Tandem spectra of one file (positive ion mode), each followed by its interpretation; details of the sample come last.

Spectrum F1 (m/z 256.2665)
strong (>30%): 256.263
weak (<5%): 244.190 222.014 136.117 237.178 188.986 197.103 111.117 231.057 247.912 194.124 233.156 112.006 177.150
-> Tentative composition C16H34NO+. May be an in-source fragment. tR 9.6 min.

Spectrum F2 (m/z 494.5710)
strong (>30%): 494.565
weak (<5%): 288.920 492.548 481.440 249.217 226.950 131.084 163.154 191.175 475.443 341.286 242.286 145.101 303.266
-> Tentative composition C34H72N+. This scan alone may not settle the call. tR 9.8 min.

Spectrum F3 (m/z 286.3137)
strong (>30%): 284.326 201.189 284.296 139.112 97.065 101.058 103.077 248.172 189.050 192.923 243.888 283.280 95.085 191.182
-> Tentative composition C18H40NO+. This scan alone may not settle the call. tR 9.9 min.

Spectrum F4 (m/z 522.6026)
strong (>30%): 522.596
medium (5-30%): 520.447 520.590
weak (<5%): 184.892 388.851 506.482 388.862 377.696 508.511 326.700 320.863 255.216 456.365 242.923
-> Tentative composition C36H76N+. This scan alone may not settle the call. tR 10.1 min.

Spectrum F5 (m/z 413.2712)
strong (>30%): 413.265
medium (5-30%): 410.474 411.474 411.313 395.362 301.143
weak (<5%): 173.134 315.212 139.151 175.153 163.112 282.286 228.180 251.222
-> Tentative composition C24H38NaO4+. This scan alone may not settle the call. tR 10.1 min.

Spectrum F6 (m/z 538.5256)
strong (>30%): 264.268 [C18H34N+] 520.507 [C34H66NO2+ (loss of H2O)] 236.237 [C16H30N+] 521.504
medium (5-30%): 522.519 502.495 [C34H64NO+ (loss of 2 H2O)] 536.610 495.296 236.275 237.234 254.248 [C16H32NO+] 433.288 283.282 519.511
-> Tentative composition C34H68NO3+. This scan alone may not settle the call. Estimated probability 0.80. tR 10.2 min.

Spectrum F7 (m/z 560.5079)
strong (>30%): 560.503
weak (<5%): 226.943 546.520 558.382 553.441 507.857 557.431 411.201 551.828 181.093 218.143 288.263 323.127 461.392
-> Tentative composition C34H67NNaO3+. Another ion of the same compound would help confirm this. tR 10.3 min.

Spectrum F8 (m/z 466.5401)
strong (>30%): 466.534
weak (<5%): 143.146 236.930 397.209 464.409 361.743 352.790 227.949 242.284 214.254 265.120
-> Tentative composition C32H68N+. This scan alone may not settle the call. tR 10.3 min.

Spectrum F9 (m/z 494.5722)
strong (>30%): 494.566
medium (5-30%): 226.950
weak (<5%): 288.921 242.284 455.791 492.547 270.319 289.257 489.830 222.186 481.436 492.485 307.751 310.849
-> Tentative composition C34H72N+. This scan alone may not settle the call. tR 10.4 min.

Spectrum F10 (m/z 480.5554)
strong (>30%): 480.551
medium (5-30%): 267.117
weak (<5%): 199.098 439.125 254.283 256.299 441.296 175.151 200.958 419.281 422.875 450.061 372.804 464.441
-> Tentative composition C33H70N+. This scan alone may not settle the call. tR 10.5 min.

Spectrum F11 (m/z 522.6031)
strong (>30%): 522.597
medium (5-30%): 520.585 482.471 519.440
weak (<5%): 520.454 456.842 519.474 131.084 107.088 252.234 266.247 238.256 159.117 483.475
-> Tentative composition C36H76N+. This scan alone may not settle the call. tR 10.6 min.

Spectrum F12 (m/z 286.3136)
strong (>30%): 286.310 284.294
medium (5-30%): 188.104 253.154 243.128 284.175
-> Tentative composition C18H40NO+. This scan alone may not settle the call. tR 10.7 min.

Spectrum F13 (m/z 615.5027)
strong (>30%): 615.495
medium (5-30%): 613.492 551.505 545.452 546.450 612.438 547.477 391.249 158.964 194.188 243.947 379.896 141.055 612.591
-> Tentative composition C39H67O5+. This scan alone may not settle the call. tR 11.0 min.

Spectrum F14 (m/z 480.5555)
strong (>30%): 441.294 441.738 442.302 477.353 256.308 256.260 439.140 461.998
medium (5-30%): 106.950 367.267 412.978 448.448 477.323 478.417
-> Tentative composition C33H70N+. This scan alone may not settle the call. tR 11.0 min.

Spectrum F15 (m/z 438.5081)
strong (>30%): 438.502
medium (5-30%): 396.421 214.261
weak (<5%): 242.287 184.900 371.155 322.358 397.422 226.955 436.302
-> Tentative composition C30H64N+. This scan alone may not settle the call. tR 11.4 min.

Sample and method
Species: Cyanobacteria
Instrument: maXis
Preparation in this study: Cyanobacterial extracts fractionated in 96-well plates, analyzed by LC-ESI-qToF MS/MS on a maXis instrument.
Method: LC-ESI-qToF MS/MS, maXis
Study: Cyanobacteria
MassIVE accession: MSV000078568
